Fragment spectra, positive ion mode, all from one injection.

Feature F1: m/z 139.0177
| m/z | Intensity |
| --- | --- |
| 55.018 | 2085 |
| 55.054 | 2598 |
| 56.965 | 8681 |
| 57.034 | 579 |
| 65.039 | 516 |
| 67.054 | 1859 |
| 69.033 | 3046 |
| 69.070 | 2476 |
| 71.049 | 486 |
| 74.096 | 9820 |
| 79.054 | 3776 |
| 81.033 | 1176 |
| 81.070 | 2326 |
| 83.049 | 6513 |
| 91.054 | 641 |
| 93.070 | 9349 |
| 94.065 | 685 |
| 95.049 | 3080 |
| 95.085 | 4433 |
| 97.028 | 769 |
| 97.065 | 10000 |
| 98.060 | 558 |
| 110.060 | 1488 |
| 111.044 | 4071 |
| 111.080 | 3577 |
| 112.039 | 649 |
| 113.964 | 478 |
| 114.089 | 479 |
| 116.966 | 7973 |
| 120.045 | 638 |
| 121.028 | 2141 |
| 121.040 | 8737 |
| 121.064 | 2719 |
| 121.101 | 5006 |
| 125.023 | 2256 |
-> By mass alone: 65.039 C5H5+, 57.034 C3H5O+, 55.054 C4H7+. Elutes at 4.2 min.

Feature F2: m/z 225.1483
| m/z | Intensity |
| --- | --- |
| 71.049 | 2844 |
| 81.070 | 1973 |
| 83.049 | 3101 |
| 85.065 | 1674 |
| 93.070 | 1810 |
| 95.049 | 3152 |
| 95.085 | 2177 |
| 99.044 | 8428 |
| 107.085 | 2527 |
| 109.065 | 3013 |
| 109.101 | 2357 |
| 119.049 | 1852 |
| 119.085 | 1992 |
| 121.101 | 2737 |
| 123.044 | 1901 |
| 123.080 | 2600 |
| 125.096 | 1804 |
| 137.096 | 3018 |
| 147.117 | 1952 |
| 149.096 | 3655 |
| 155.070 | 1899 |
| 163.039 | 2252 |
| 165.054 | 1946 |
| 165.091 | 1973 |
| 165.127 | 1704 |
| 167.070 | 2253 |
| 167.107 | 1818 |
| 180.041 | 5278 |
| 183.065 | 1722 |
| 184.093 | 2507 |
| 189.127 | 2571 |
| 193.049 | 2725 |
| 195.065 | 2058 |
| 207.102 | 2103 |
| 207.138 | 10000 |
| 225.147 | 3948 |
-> C13H21O3+; most likely C13H20O3 as [M+H]+. No structure assigned. Elutes at 4.2 min.
Peaks:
225.147: C13H21O3+ precursor
207.138: C13H19O2+ loss of H2O
189.127: C13H17O+ loss of 2 H2O
167.107: C10H15O2+ loss of C3H6O
167.070: C9H11O3+ loss of C4H10
165.127: C11H17O+ loss of C2H4O2
165.091: C10H13O2+ loss of C3H8O
155.070: C8H11O3+ loss of C5H10
149.096: C10H13O+ loss of C3H8O2
147.117: C11H15+ loss of C2H6O3
137.096: C9H13O+ loss of C4H8O2
125.096: C8H13O+ loss of C5H8O2
123.080: C8H11O+ loss of C5H10O2
123.044: C7H7O2+ loss of C6H14O
121.101: C9H13+ loss of C4H8O3
119.085: C9H11+ loss of C4H10O3
119.049: C8H7O+ loss of C5H14O2
109.101: C8H13+ loss of C5H8O3
109.065: C7H9O+ loss of C6H12O2
107.085: C8H11+ loss of C5H10O3
99.044: C5H7O2+ loss of C8H14O
95.085: C7H11+ loss of C6H10O3
95.049: C6H7O+ loss of C7H14O2
93.070: C7H9+ loss of C6H12O3
85.065: C5H9O+ loss of C8H12O2
83.049: C5H7O+ loss of C8H14O2
81.070: C6H9+ loss of C7H12O3
71.049: C4H7O+ loss of C9H14O2

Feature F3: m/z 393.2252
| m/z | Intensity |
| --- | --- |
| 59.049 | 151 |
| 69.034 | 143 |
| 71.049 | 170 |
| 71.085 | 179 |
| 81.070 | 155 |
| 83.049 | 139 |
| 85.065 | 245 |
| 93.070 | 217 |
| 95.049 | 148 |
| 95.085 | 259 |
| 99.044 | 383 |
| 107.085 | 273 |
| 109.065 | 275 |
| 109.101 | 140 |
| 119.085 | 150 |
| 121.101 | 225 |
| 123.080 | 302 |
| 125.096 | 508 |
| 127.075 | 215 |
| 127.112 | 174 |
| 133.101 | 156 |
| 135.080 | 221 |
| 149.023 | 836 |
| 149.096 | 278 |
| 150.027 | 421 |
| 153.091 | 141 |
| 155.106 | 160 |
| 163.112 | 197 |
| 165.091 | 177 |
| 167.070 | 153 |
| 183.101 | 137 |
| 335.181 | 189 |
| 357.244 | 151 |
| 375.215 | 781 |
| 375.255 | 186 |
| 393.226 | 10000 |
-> Tentative composition C22H33O6+. Elutes at 4.2 min.
Peaks:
393.226: C22H33O6+ precursor
375.215: C22H31O5+ loss of H2O
183.101: C10H15O3+
167.070: C9H11O3+
165.091: C10H13O2+
163.112: C11H15O+
155.106: C9H15O2+
153.091: C9H13O2+
149.096: C10H13O+
149.023: C8H5O3+
135.080: C9H11O+
133.101: C10H13+
127.112: C8H15O+
127.075: C7H11O2+
125.096: C8H13O+
123.080: C8H11O+
121.101: C9H13+
119.085: C9H11+
109.101: C8H13+
109.065: C7H9O+
107.085: C8H11+
99.044: C5H7O2+
95.085: C7H11+
95.049: C6H7O+
93.070: C7H9+
85.065: C5H9O+
83.049: C5H7O+
81.070: C6H9+
71.085: C5H11+
71.049: C4H7O+
69.034: C4H5O+
59.049: C3H7O+

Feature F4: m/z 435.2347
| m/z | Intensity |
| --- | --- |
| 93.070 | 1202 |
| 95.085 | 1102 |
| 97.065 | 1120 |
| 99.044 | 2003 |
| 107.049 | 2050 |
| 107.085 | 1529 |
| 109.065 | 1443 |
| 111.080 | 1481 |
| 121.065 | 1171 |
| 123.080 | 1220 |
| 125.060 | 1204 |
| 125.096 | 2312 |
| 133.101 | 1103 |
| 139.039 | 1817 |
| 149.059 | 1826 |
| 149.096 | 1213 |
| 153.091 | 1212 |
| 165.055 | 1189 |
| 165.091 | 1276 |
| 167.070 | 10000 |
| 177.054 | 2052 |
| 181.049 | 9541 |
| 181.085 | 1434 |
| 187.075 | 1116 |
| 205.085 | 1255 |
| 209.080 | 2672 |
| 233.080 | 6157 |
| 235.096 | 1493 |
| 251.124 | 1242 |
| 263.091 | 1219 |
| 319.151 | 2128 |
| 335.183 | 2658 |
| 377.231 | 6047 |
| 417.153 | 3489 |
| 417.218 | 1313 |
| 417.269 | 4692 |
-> Tentative composition C22H36NaO7+. Elutes at 4.2 min.
Peaks:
377.231: C22H33O5+ loss of H3NaO2
335.183: C17H28NaO5+ loss of C5H8O2
319.151: C16H24NaO5+ loss of C6H12O2
251.124: C12H20NaO4+ loss of C10H16O3
235.096: C13H15O4+
233.080: C13H13O4+
209.080: C11H13O4+
205.085: C12H13O3+
187.075: C12H11O2+
181.085: C10H13O3+
181.049: C9H9O4+
177.054: C10H9O3+
167.070: C9H11O3+
165.091: C10H13O2+
165.055: C9H9O3+
153.091: C9H13O2+
149.096: C10H13O+
149.059: C9H9O2+
139.039: C7H7O3+
133.101: C10H13+
125.096: C8H13O+
125.060: C7H9O2+
123.080: C8H11O+
121.065: C8H9O+
111.080: C7H11O+
109.065: C7H9O+
107.085: C8H11+
107.049: C7H7O+
99.044: C5H7O2+
97.065: C6H9O+
95.085: C7H11+
93.070: C7H9+

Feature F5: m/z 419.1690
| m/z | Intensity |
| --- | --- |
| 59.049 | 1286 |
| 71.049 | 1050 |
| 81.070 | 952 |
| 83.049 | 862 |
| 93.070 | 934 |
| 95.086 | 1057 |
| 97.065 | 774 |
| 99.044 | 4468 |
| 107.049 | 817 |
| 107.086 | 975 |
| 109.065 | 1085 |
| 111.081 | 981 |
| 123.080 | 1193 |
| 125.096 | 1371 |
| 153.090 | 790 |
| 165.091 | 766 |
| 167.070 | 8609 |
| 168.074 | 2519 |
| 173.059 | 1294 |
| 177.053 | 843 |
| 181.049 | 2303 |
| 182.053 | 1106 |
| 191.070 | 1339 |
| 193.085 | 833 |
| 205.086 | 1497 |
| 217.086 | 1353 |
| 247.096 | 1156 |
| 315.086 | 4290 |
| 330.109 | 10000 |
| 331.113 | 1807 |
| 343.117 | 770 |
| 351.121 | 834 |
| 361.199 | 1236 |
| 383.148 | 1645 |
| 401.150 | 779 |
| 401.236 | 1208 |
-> Tentatively syringaresinol, COc1cc(C2OCC3C(c4cc(OC)c(O)c(OC)c4)OCC23)cc(OC)c1O (C22H26O8, [M+H]+). Elutes at 4.2 min.
Candidates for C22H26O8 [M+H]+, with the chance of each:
syringaresinol, COc1cc(C2OCC3C(c4cc(OC)c(O)c(OC)c4)OCC23)cc(OC)c1O 60%
COc1cc(O)cc(OC)c1C1OCC2C(c3c(OC)cc(O)cc3OC)OCC12 3%
not listed 37%
Peaks:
383.148: C22H23O6+ loss of 2 H2O
343.117: C19H19O6+ loss of C3H8O2
330.109: C18H18O6+•
315.086: C17H15O6+ loss of C5H12O2
247.096: C14H15O4+ loss of C8H12O4
217.086: C13H13O3+
205.086: C12H13O3+
193.085: C11H13O3+
191.070: C11H11O3+
181.049: C9H9O4+
177.053: C10H9O3+
173.059: C11H9O2+
167.070: C9H11O3+
165.091: C10H13O2+
153.090: C9H13O2+
125.096: C8H13O+
123.080: C8H11O+
111.081: C7H11O+
109.065: C7H9O+
107.086: C8H11+
107.049: C7H7O+
99.044: C5H7O2+
97.065: C6H9O+
95.086: C7H11+
93.070: C7H9+
83.049: C5H7O+
81.070: C6H9+
71.049: C4H7O+
59.049: C3H7O+

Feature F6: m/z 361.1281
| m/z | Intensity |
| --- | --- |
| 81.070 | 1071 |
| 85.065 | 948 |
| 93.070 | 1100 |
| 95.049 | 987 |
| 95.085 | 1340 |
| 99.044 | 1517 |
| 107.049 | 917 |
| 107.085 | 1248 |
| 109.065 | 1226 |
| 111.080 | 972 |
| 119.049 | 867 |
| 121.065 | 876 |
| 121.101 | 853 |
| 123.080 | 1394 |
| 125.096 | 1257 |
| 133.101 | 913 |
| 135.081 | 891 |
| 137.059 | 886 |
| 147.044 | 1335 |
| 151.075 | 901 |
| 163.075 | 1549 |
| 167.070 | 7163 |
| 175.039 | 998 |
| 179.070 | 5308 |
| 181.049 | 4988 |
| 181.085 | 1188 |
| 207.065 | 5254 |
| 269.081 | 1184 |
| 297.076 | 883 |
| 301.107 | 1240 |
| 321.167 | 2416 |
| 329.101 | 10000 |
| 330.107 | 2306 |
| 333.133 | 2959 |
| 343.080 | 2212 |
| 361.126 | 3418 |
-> C19H21O7+; most likely C19H20O7 as [M+H]+. No structure assigned. Elutes at 4.2 min.
Peaks:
361.126: C19H21O7+ precursor
333.133: C18H21O6+ loss of CO
329.101: C18H17O6+ loss of CH4O
301.107: C17H17O5+ loss of C2H4O2
297.076: C17H13O5+ loss of C2H8O2
269.081: C16H13O4+ loss of C3H8O3
207.065: C11H11O4+ loss of C8H10O3
181.085: C10H13O3+ loss of C9H8O4
181.049: C9H9O4+ loss of C10H12O3
179.070: C10H11O3+ loss of C9H10O4
175.039: C10H7O3+ loss of C9H14O4
167.070: C9H11O3+ loss of C10H10O4
163.075: C10H11O2+ loss of C9H10O5
151.075: C9H11O2+
147.044: C9H7O2+
137.059: C8H9O2+
135.081: C9H11O+
133.101: C10H13+
125.096: C8H13O+
123.080: C8H11O+
121.101: C9H13+
121.065: C8H9O+
119.049: C8H7O+
111.080: C7H11O+
109.065: C7H9O+
107.085: C8H11+
107.049: C7H7O+
99.044: C5H7O2+
95.085: C7H11+
95.049: C6H7O+
93.070: C7H9+
85.065: C5H9O+
81.070: C6H9+

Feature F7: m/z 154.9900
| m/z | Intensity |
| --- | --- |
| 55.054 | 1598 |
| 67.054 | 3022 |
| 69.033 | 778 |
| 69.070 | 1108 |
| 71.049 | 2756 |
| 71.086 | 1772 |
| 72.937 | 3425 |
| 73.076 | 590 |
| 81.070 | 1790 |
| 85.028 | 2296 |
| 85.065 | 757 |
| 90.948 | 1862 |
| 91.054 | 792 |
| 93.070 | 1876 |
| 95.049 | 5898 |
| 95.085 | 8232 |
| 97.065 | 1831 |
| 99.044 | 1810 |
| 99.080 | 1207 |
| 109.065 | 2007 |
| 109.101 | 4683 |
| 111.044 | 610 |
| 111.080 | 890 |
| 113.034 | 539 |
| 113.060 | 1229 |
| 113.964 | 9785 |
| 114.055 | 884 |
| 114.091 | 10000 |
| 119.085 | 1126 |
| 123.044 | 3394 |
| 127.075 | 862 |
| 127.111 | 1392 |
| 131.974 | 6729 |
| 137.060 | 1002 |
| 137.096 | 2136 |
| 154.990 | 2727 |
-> Likely iron adduct ion: FeC4H7N2O+. A better scan would help confirm this. Elutes at 4.2 min.

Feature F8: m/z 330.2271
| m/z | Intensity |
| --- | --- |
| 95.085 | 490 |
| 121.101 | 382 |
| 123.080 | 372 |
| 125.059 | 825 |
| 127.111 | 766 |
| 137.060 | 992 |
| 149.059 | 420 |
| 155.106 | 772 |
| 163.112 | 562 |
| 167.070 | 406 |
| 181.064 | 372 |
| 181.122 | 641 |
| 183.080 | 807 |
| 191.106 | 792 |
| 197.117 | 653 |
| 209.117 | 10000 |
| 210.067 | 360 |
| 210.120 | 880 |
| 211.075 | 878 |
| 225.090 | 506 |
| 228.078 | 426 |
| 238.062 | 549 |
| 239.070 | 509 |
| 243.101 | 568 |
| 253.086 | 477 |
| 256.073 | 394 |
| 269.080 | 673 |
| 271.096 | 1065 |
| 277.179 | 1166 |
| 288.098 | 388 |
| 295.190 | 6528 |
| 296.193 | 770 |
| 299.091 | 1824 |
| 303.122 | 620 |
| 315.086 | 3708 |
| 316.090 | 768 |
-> C17H32NO5+; most likely C17H28O5 as [M+NH4]+. No structure assigned. Some main peaks are unassigned, so the spectrum may be mixed. Elutes at 4.3 min.

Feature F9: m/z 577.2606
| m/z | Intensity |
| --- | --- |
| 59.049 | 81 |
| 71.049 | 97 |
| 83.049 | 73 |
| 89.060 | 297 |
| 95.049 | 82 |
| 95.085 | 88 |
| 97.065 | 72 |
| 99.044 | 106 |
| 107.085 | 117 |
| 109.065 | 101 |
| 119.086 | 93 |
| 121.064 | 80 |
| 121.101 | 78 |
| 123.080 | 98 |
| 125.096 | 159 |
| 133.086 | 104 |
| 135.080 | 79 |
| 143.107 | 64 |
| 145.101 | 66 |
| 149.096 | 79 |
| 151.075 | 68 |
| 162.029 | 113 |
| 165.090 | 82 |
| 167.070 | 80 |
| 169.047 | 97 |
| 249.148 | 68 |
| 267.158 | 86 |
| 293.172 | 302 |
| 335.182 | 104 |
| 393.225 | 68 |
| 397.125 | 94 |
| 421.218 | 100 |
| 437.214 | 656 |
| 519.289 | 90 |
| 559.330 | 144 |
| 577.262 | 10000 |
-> Formula candidates: C28H42NaO11+ 0.20. By mass alone: 151.075 C9H11O2+, 149.096 C10H13O+, 145.101 C11H13+, 143.107 C8H15O2+, 135.080 C9H11O+, 133.086 C6H13O3+, 125.096 C8H13O+, 123.080 C8H11O+, 121.101 C9H13+, 121.064 C8H9O+, 119.086 C9H11+, 109.065 C7H9O+, 107.085 C8H11+, 99.044 C5H7O2+, 97.065 C6H9O+, 95.085 C7H11+, 95.049 C6H7O+, 89.060 C4H9O2+, 83.049 C5H7O+, 71.049 C4H7O+, 59.049 C3H7O+. Possible markers: 133.086 (polyethylene glycol unit), 89.060 (polyethylene glycol unit). Elutes at 4.3 min.

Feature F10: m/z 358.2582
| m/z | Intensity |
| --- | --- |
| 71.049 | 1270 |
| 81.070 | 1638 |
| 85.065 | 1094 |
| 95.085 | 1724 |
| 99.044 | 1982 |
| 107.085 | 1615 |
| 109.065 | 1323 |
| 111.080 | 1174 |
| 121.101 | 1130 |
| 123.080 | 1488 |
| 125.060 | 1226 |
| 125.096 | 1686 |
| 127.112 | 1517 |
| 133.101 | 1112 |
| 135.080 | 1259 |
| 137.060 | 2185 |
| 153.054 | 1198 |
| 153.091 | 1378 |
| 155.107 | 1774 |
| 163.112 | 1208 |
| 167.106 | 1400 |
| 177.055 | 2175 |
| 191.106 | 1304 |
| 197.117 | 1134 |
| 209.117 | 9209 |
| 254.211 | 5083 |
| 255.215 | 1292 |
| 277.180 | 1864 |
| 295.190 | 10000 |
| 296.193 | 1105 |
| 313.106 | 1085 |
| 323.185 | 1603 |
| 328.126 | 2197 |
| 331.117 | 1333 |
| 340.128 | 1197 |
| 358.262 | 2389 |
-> Tentative composition C19H36NO5+. Elutes at 4.3 min.
Peaks:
358.262: C19H36NO5+ precursor
295.190: C17H27O4+ loss of C2H9NO
277.180: C17H25O3+ loss of C2H11NO2
254.211: C15H28NO2+ loss of C4H8O3
197.117: C11H17O3+ loss of C8H19NO2
191.106: C12H15O2+ loss of C7H21NO3
177.055: C10H9O3+ loss of C9H27NO2
167.106: C10H15O2+ loss of C9H21NO3
163.112: C11H15O+ loss of C8H21NO4
155.107: C9H15O2+
153.091: C9H13O2+
153.054: C8H9O3+
137.060: C8H9O2+
135.080: C9H11O+
133.101: C10H13+
127.112: C8H15O+
125.096: C8H13O+
125.060: C7H9O2+
123.080: C8H11O+
121.101: C9H13+
111.080: C7H11O+
109.065: C7H9O+
107.085: C8H11+
99.044: C5H7O2+
95.085: C7H11+
85.065: C5H9O+
81.070: C6H9+
71.049: C4H7O+

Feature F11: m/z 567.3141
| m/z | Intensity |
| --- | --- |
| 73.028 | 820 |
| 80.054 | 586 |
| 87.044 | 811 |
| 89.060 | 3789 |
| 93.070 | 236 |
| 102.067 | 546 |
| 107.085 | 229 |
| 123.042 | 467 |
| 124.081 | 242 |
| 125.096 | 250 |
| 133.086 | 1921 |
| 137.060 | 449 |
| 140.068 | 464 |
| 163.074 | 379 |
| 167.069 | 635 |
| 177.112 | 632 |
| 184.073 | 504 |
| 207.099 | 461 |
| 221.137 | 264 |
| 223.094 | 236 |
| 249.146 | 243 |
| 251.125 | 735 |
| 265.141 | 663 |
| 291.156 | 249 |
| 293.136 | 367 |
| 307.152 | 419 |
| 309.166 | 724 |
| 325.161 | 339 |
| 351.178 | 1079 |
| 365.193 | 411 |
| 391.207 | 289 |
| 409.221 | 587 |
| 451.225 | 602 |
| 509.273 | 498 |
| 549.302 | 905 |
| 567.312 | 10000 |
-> Tentative composition C28H48NaO10+. A better scan would help confirm this. Elutes at 4.3 min.
Peaks:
567.312: C28H48NaO10+ precursor
549.302: C28H46NaO9+ loss of H2O
409.221: C22H33O7+ loss of C6H15NaO3
365.193: C18H30NaO6+
351.178: C17H28NaO6+
325.161: C15H26NaO6+
293.136: C14H22NaO5+
291.156: C15H24NaO4+
265.141: C13H22NaO4+
251.125: C12H20NaO4+
249.146: C13H22NaO3+
223.094: C10H16NaO4+
207.099: C10H16NaO3+
184.073: C9H12O4+•
177.112: C8H17O4+
167.069: C9H11O3+
137.060: C8H9O2+
133.086: C6H13O3+
125.096: C8H13O+
123.042: C5H8NaO2+
107.085: C8H11+
93.070: C7H9+
89.060: C4H9O2+
87.044: C4H7O2+
73.028: C3H5O2+

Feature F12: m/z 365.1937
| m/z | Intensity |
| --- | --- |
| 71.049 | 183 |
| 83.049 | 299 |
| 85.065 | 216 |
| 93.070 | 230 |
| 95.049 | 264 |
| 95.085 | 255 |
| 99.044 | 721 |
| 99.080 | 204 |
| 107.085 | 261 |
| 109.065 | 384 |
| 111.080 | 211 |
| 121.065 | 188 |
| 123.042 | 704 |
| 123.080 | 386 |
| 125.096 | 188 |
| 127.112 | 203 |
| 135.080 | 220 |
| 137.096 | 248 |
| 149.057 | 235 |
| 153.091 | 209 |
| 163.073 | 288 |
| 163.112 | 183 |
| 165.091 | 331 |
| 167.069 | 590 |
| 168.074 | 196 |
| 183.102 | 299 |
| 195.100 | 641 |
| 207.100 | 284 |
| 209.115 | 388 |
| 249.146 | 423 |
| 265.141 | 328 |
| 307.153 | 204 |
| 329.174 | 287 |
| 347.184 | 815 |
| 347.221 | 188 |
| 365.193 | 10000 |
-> Tentative composition C18H30NaO6+. A better scan would help confirm this. Elutes at 4.3 min.
Peaks:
365.193: C18H30NaO6+ precursor
265.141: C13H22NaO4+ loss of C5H8O2
249.146: C13H22NaO3+ loss of C5H8O3
209.115: C10H18NaO3+ loss of C8H12O3
207.100: C10H16NaO3+ loss of C8H14O3
195.100: C9H16NaO3+ loss of C9H14O3
183.102: C10H15O3+ loss of C8H15NaO3
167.069: C9H11O3+ loss of C9H19NaO3
165.091: C10H13O2+
163.112: C11H15O+
163.073: C8H12NaO2+
153.091: C9H13O2+
149.057: C7H10NaO2+
137.096: C9H13O+
135.080: C9H11O+
127.112: C8H15O+
125.096: C8H13O+
123.080: C8H11O+
123.042: C5H8NaO2+
121.065: C8H9O+
111.080: C7H11O+
109.065: C7H9O+
107.085: C8H11+
99.080: C6H11O+
99.044: C5H7O2+
95.085: C7H11+
95.049: C6H7O+
93.070: C7H9+
85.065: C5H9O+
83.049: C5H7O+
71.049: C4H7O+

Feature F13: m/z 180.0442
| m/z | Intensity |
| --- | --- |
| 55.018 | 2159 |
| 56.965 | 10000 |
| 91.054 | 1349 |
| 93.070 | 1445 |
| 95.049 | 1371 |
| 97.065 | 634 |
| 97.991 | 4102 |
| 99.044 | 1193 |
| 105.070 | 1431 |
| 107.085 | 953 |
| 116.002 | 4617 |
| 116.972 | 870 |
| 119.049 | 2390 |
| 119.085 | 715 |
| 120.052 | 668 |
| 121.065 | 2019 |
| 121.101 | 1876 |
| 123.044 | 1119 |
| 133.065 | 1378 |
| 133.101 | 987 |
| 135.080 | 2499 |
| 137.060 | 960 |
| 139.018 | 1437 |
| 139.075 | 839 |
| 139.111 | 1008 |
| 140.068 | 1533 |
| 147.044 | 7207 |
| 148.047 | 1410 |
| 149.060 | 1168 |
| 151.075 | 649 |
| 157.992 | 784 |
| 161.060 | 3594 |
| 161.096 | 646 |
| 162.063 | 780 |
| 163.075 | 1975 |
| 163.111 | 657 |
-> By mass alone: 105.070 C8H9+, 55.018 C3H3O+. Elutes at 4.3 min.

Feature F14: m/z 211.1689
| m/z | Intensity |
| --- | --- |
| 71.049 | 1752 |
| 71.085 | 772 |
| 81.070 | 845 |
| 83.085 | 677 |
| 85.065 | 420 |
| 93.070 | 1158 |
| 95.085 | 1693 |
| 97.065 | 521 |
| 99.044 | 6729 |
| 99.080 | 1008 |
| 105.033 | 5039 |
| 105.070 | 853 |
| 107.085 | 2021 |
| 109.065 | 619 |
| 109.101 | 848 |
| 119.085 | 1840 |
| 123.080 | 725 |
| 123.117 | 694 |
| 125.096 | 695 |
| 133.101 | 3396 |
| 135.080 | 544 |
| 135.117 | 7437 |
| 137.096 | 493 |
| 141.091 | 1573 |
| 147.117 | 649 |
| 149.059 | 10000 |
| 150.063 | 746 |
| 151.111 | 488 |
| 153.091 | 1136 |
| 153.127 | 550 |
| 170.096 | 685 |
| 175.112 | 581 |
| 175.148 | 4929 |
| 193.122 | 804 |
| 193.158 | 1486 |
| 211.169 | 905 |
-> C13H23O2+; most likely C13H22O2 as [M+H]+. No structure assigned. Elutes at 4.3 min.
Peaks:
211.169: C13H23O2+ precursor
193.158: C13H21O+ loss of H2O
175.148: C13H19+ loss of 2 H2O
153.127: C10H17O+ loss of C3H6O
153.091: C9H13O2+ loss of C4H10
151.111: C10H15O+ loss of C3H8O
147.117: C11H15+ loss of C2H8O2
141.091: C8H13O2+ loss of C5H10
137.096: C9H13O+ loss of C4H10O
135.117: C10H15+ loss of C3H8O2
133.101: C10H13+ loss of C3H10O2
125.096: C8H13O+ loss of C5H10O
123.117: C9H15+ loss of C4H8O2
123.080: C8H11O+ loss of C5H12O
109.101: C8H13+ loss of C5H10O2
109.065: C7H9O+ loss of C6H14O
107.085: C8H11+ loss of C5H12O2
105.070: C8H9+ loss of C5H14O2
99.080: C6H11O+ loss of C7H12O
99.044: C5H7O2+ loss of C8H16
97.065: C6H9O+ loss of C7H14O
95.085: C7H11+ loss of C6H12O2
93.070: C7H9+ loss of C6H14O2
85.065: C5H9O+ loss of C8H14O
83.085: C6H11+ loss of C7H12O2
81.070: C6H9+ loss of C7H14O2
71.085: C5H11+ loss of C8H12O2
71.049: C4H7O+ loss of C9H16O

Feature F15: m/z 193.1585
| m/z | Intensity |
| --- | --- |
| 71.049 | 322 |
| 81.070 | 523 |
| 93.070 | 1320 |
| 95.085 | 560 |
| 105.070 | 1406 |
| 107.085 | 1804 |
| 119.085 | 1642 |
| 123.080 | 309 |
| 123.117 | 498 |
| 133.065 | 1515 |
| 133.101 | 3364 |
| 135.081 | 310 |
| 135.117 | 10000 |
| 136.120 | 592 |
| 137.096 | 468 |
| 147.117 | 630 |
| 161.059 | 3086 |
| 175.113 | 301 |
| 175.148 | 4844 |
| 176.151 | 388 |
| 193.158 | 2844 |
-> C13H21O+; most likely C13H20O as [M+H]+. No structure assigned. Elutes at 4.3 min.
Candidates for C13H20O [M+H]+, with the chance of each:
Ionone, CC(=O)C=CC1C(C)=CCCC1(C)C 5%
1-(3-methyl-6-prop-1-en-2-ylcyclohex-2-en-1-yl)propan-2-one, C=C(C)C1CCC(C)=CC1CC(C)=O 5%
pseudoionone, CC(=O)C=CC=C(C)CCC=C(C)C 4%
not listed 86%
Peaks:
193.158: C13H21O+ precursor
175.148: C13H19+ loss of H2O
147.117: C11H15+ loss of C2H6O
137.096: C9H13O+ loss of C4H8
135.117: C10H15+ loss of C3H6O
133.101: C10H13+ loss of C3H8O
123.117: C9H15+ loss of C4H6O
119.085: C9H11+ loss of C4H10O
107.085: C8H11+ loss of C5H10O
105.070: C8H9+ loss of C5H12O
95.085: C7H11+ loss of C6H10O
93.070: C7H9+ loss of C6H12O
81.070: C6H9+ loss of C7H12O

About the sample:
Source given for the study: built environment
MS platform: Q Exactive
Study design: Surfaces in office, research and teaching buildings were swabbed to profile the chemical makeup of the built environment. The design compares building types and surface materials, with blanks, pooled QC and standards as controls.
Material: metal surface swab
Setting: office building
Method: C18 positive ESI Q Exactive Plus
Surface location: MensRestroom_DoorHandle
Extract: 50% ethanol
Title: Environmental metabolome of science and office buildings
